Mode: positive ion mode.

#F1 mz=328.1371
S above 25% of base peak at m/z 146.118 [C7H16NO2+ (loss of C6H7NaO5)]	104.108 [C5H14NO+].
M 5-25% at m/z 328.137 [C13H23NNaO7+ precursor]	126.089 [C5H13NNaO+]	87.045 [C4H7O2+].
W below 5% at m/z 310.047	298.088	292.117	262.241	183.027	150.059	133.032	116.071	90.934	86.097	76.922.
Best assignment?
Best ion formula, uncertain: C13H23NNaO7+. Another ion of the same compound would help confirm this. Estimated probability 0.79. Retention time: 0.9 min.

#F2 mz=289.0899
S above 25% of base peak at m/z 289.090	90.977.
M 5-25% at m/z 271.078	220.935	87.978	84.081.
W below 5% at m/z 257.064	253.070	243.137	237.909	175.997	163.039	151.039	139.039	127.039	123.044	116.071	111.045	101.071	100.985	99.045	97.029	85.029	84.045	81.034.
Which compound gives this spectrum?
Small ions: 127.039 C6H7O3+, 97.029 C5H5O2+, 84.081 C5H10N+. No confident formula. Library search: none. Retention time: 0.6 min.

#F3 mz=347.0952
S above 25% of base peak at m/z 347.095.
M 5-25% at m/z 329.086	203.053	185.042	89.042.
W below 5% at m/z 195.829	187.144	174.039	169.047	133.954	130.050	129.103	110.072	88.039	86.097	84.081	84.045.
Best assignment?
Neutral losses: H2O to 329.086, C6H10O5 to 185.042. Small ions: 130.050 C5H8NO3+, 129.103 C6H13N2O+, 88.039 C3H6NO2+, 86.097 C5H12N+, 84.081 C5H10N+, 84.045 C4H6NO+. Often a marker: 86.097 (leucine or isoleucine immonium), 84.081 (lysine or pipecolate immonium), 84.045 (glutamate or glutamine fragment); isomers are possible. No confident formula. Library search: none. Retention time: 0.7 min.

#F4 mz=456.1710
S above 25% of base peak at m/z 456.171 [C17H31N5NaO4S2+ precursor].
M 5-25% at m/z 390.211 [C17H29N5NaO4+ (loss of H2S2)]	279.180 [C12H24N4NaO2+ (loss of C5H7NO2S2)]	148.133 [C7H18NO2+].
W below 5% at m/z 438.160 [C17H29N5NaO3S2+ (loss of H2O)]	388.160	372.200	345.140 [C12H26N4NaO2S2+ (loss of C5H5NO2)]	322.257	311.154 [C14H23N4O2S+ (loss of C3H8NNaO2S)]	310.062 [C6H17N5NaO4S2+ (loss of C11H14)]	310.033	303.179 [C14H24N4NaO2+ (loss of C3H7NO2S2)]	254.806	199.981	189.121	96.045 [C5H6NO+].
Annotation?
Likely formula C17H31N5O4S2 ([M+Na]+, ion C17H31N5NaO4S2+). Another ion of the same compound would help confirm this. Estimated probability 0.81. Retention time: 0.8 min.

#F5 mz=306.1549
S above 25% of base peak at m/z 306.155 [C13H24NO7+ precursor]	229.071 [C10H13O6+ (loss of C3H11NO)]	183.029.
M 5-25% at m/z 247.082 [C10H15O7+ (loss of C3H9N)]	201.076 [C9H13O5+ (loss of C4H11NO2)]	185.081 [C9H13O4+ (loss of C4H11NO3)]	185.045	157.050 [C7H9O4+ (loss of C6H15NO3)]	157.013 [C6H5O5+ (loss of C7H19NO2)]	155.034 [C7H7O4+ (loss of C6H17NO3)]	139.003	111.044 [C6H7O2+ (loss of C7H17NO5)].
W below 5% at m/z 265.081	260.150	218.103	198.058	193.897	173.043	167.035	129.018	113.023	111.008	87.045	86.097	85.029	84.082.
Which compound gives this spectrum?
Best ion formula, uncertain: C13H24NO7+. Estimated probability 0.81. Retention time: 1.0 min.

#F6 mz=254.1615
S above 25% of base peak at m/z 254.161 [C11H20N5O2+ precursor]	195.113 [C10H15N2O2+ (loss of CH5N3)]	194.129 [C10H16N3O+ (loss of CH4N2O)].
M 5-25% at m/z 237.135 [C11H17N4O2+ (loss of NH3)]	167.118 [C9H15N2O+ (loss of C2H5N3O)].
W below 5% at m/z 236.092	230.956	220.109	212.946	212.140	209.140	208.098	208.080	194.102	190.087	166.134 [C9H16N3+ (loss of C2H4N2O2)]	164.071	163.075	138.049	137.066	137.046	136.062	136.037	125.071 [C6H9N2O+ (loss of C5H11N3O)]	98.061 [C5H8NO+ (loss of C6H12N4O)]	97.077	90.977	84.960.
Best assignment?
Tentatively Verpacamide A, NC(N)=NCCCC1NC(=O)C2CCCN2C1=O or a related isomer (C11H19N5O2, [M+H]+). Likely class: Carboxylic acids and derivatives. Estimated probability 0.58. Retention time: 0.7 min.
Candidates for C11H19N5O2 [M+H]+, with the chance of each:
  Verpacamide A, NC(N)=NCCCC1NC(=O)C2CCCN2C1=O 0.58
  something else 0.42

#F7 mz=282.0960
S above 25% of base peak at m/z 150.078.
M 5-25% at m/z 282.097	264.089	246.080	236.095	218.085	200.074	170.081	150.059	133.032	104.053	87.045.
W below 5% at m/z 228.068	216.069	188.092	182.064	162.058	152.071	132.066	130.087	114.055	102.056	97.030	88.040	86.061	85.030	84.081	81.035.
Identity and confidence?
Small ions: 150.078 C6H8N5+, 87.045 C4H7O2+. No confident formula. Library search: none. Retention time: 0.5 min.

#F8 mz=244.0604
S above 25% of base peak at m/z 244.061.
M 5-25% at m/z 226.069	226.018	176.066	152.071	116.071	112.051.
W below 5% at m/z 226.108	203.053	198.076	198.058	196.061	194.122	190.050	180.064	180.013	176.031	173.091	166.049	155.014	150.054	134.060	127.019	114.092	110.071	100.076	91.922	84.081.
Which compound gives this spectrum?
Composition C8H15NNaO4S+; not identified further. Another ion of the same compound would help confirm this. Retention time: 0.6 min.

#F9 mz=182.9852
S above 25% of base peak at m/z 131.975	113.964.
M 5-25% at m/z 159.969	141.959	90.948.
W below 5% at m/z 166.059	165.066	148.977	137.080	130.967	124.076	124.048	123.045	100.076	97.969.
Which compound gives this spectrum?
Likely inorganic or metal-containing ion. Estimated probability 0.80. Retention time: 0.7 min.

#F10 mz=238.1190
S above 25% of base peak at m/z 238.119 [C11H16N3O3+ precursor]	195.113 [C10H15N2O2+ (loss of HNCO)]	123.056 [C6H7N2O+ (loss of C5H9NO2)].
M 5-25% at m/z 167.118 [C9H15N2O+ (loss of C2HNO2)]	164.034 [C8H6NO3+ (loss of C3H10N2)]	141.066 [C6H9N2O2+ (loss of C5H7NO)]	125.072 [C6H9N2O+ (loss of C5H7NO2)]	116.071 [C5H10NO2+ (loss of C6H6N2O)]	98.061 [C5H8NO+ (loss of C6H8N2O2)].
W below 5% at m/z 224.988	220.061	181.060	162.058	154.942	153.185	148.040	144.066	116.064	113.072	88.040	84.081	82.066	81.045 [C4H5N2+ (loss of C7H11NO3)].
Annotation?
Likely formula C11H15N3O3 ([M+H]+, ion C11H16N3O3+). Likely class: Carboxylic acids and derivatives. Estimated probability 0.80. Retention time: 0.7 min.
Candidates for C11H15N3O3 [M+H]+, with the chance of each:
  O=C(O)C1CCCN1C(=O)CCc1c[nH]cn1 (in silico) 0.20
  something else 0.80

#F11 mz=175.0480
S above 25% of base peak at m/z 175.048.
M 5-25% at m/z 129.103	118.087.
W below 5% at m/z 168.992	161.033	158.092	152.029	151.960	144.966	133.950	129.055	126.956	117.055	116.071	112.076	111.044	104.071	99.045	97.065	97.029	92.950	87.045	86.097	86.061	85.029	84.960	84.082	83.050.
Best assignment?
Composition C7H8N2NaO2+; not identified further. Another ion of the same compound would help confirm this. Retention time: 0.7 min.

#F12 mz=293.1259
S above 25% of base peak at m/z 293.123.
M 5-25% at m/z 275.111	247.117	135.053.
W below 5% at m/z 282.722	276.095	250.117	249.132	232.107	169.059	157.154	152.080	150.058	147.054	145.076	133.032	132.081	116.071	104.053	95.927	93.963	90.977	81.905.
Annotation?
Small ions: 145.076 C9H9N2+, 132.081 C9H10N+, 116.071 C5H10NO2+. No confident formula. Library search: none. Retention time: 0.9 min.

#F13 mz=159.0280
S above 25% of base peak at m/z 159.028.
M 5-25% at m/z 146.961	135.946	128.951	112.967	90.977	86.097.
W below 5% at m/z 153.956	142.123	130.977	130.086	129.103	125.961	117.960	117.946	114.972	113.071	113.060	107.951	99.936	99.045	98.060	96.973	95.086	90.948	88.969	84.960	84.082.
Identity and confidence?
Likely inorganic or metal-containing ion. Estimated probability 0.80. Retention time: 0.6 min.

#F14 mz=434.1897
S above 25% of base peak at m/z 434.190 [C17H32N5O4S2+ precursor].
M 5-25% at m/z 416.178 [C17H30N5O3S2+ (loss of H2O)]	323.157 [C12H27N4O2S2+ (loss of C5H5NO2)]	201.070	169.097 [C8H13N2O2+]	127.087 [C6H11N2O+].
W below 5% at m/z 417.164 [C17H29N4O4S2+ (loss of NH3)]	392.179 [C15H30N5O3S2+ (loss of C2H2O)]	375.153 [C15H27N4O3S2+ (loss of C2H5NO)]	374.169 [C15H28N5O2S2+ (loss of C2H4O2)]	306.131 [C12H24N3O2S2+ (loss of C5H8N2O2)]	304.114	272.143 [C12H22N3O2S+ (loss of C5H10N2O2S)]	266.100 [C9H20N3O2S2+ (loss of C8H12N2O2)]	257.198 [C12H25N4O2+ (loss of C5H7NO2S2)]	252.084 [C8H18N3O2S2+ (loss of C9H14N2O2)]	240.171 [C12H22N3O2+ (loss of C5H10N2O2S2)]	235.057	198.161 [C10H20N3O+]	183.113 [C9H15N2O2+]	159.059 [C6H11N2OS+]	151.087 [C8H11N2O+]	129.139 [C7H17N2+]	112.113 [C7H14N+]	112.040 [C5H6NO2+]	110.097 [C7H12N+]	107.994 [C2H6NS2+]	84.081 [C5H10N+].
What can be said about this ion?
Likely formula C17H31N5O4S2 ([M+H]+, ion C17H32N5O4S2+). Likely class: Carboxylic acids and derivatives. Estimated probability 0.85. Retention time: 0.9 min.

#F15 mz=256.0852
S above 25% of base peak at m/z 126.022 [C2H8NO3S+ (loss of C6H10O3)].
M 5-25% at m/z 256.084 [C8H18NO6S+ precursor]	238.074 [C8H16NO5S+ (loss of H2O)]	220.064 [C8H14NO4S+ (loss of 2 H2O)]	133.032 [C5H9O2S+ (loss of C3H9NO4)]	108.012 [C2H6NO2S+ (loss of C6H12O4)]	95.050 [C6H7O+ (loss of C2H11NO5S)].
W below 5% at m/z 239.122	232.928	228.135	204.933	196.117	195.113	192.068	158.928	152.002	103.076	87.027	85.066.
What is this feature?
[M+H]+ of C8H17NO6S, probably CC(C)(CO)C(O)C(=O)NCCS(=O)(=O)O. Estimated probability 0.73. Retention time: 0.6 min.
Candidates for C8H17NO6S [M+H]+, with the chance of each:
  CC(C)(CO)C(O)C(=O)NCCS(=O)(=O)O 0.73
  something else 0.27

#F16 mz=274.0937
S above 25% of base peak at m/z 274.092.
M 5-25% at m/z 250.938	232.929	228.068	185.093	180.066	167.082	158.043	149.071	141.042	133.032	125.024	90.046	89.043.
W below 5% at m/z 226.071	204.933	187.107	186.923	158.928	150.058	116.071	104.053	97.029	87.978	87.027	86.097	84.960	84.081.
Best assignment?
Small ions: 167.082 C8H11N2O2+, 125.024 C6H5O3+, 116.071 C5H10NO2+, 97.029 C5H5O2+, 86.097 C5H12N+, 84.081 C5H10N+. Often a marker: 84.081 (lysine or pipecolate immonium); isomers are possible. No confident formula. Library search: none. Retention time: 0.7 min.

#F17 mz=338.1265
S above 25% of base peak at m/z 320.116 [C13H22NO6S+ (loss of H2O)]	302.106 [C13H20NO5S+ (loss of 2 H2O)]	284.095 [C13H18NO4S+ (loss of 3 H2O)]	272.095	188.074 [C8H14NO2S+ (loss of C5H10O5)]	171.065 [C8H11O4+ (loss of C5H13NO3S)]	150.059 [C5H12NO2S+ (loss of C8H12O5)]	133.032 [C5H9O2S+].
M 5-25% at m/z 338.124 [C13H24NO7S+ precursor]	176.075 [C7H14NO2S+ (loss of C6H10O5)]	164.072 [C9H10NO2+ (loss of C4H14O5S)]	153.055 [C8H9O3+ (loss of C5H15NO4S)]	135.044 [C8H7O2+]	123.044 [C7H7O2+]	114.056 [C5H8NO2+]	104.053 [C4H10NS+]	102.056 [C4H8NO2+]	85.029 [C4H5O2+].
W below 5% at m/z 292.141	266.084	210.077	198.076	175.118	141.055 [C7H9O3+ (loss of C6H15NO4S)]	107.050	99.044 [C5H7O2+]	88.040	81.034.
What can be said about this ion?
Best ion formula, uncertain: C13H24NO7S+. Estimated probability 0.73. Retention time: 0.6 min.

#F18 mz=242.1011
S above 25% of base peak at m/z 242.100 [C9H17NNaO5+ precursor].
M 5-25% at m/z 224.090 [C9H15NNaO4+ (loss of H2O)]	153.052 [C6H10NaO3+ (loss of C3H7NO2)]	150.055 [C8H8NO2+ (loss of CH9NaO3)]	133.032	112.037 [C3H7NNaO2+ (loss of C6H10O3)].
W below 5% at m/z 201.019	196.096 [C8H15NNaO3+ (loss of CH2O2)]	194.078	180.067	179.940	138.919	118.065 [C8H8N+ (loss of CH9NaO5)]	87.027.
Which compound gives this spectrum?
Best ion formula, uncertain: C9H17NNaO5+. Estimated probability 0.88. Retention time: 1.1 min.

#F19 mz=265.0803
S above 25% of base peak at m/z 265.080 [C10H14N2NaO5+ precursor]	149.032 [C5H6N2NaO2+ (loss of C5H8O3)]	122.072.
M 5-25% at m/z 201.020	144.048	139.037 [C5H8NaO3+ (loss of C5H6N2O2)]	133.032	104.054	84.082.
W below 5% at m/z 128.954	116.071 [C5H10NO2+ (loss of C5H4NNaO3)]	79.915.
What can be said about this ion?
[M+Na]+ of C10H14N2O5, probably Thymidine, Cc1cn(C2CC(O)C(CO)O2)c(=O)[nH]c1=O. Likely class: Pyrimidine nucleosides. Estimated probability 0.75. Retention time: 0.8 min.
Candidates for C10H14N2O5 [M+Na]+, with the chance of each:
  Thymidine, Cc1cn(C2CC(O)C(CO)O2)c(=O)[nH]c1=O 0.75
  something else 0.25

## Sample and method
Organism or sample type: Mus musculus
Mass spectrometer: Q Exactive
Material: feces
Method: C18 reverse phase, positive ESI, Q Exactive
Health: healthy
Treatment: iron-deficient diet
Extract: methanol-water (4:1)
Time: day 75
Title: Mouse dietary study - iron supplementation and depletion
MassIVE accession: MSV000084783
